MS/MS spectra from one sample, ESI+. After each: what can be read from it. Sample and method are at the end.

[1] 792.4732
dominant (>50%): 109.102 [C8H13+] 397.310 [C27H41O2+]. intermediate (10-50%): 67.055 [C5H7+] 69.071 [C5H9+] 81.071 [C6H9+] 85.029 [C4H5O2+] 95.086 [C7H11+] 107.086 [C8H11+] 127.112 [C8H15O+] 286.191 361.289 [C27H37+] 379.299 [C27H39O+] 415.321 [C27H43O3+]. minor (<10%): 105.070 [C8H9+].
ID: Best ion formula, uncertain: C39H70NO15+. Class: Steroids and steroid derivatives. Collision energy 27.5.

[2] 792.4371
dominant (>50%): 70.066 [C4H8N+] 580.347 [C31H50NO9+] 742.400 [C37H60NO14+]. intermediate (10-50%): 81.034 [C5H5O+] 296.185 [C16H26NO4+] 314.196 [C16H28NO5+] 388.232 [C19H34NO7+]. minor (<10%): 79.055 [C6H7+] 81.070 [C6H9+] 93.070 [C7H9+] 254.175 [C14H24NO3+] 370.222 [C19H32NO6+] 520.326 [C29H46NO7+] 581.352.
ID: Likely formula C38H65NO16 ([M+H]+, ion C38H66NO16+). Collision energy 27.5.

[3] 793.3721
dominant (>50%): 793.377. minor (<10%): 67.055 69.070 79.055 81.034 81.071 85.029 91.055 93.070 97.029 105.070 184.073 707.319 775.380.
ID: Small ions: 105.070 C8H9+, 97.029 C5H5O2+, 93.070 C7H9+, 91.055 C7H7+, 85.029 C4H5O2+, 81.071 C6H9+, 81.034 C5H5O+, 79.055 C6H7+, 69.070 C5H9+, 67.055 C5H7+. Commonly read as 91.055 (benzyl or tropylium), though other structures fit. Collision energy 27.5.

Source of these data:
Study organism: Stachyurus yunnanensis
Acquired on: Q Exactive
Data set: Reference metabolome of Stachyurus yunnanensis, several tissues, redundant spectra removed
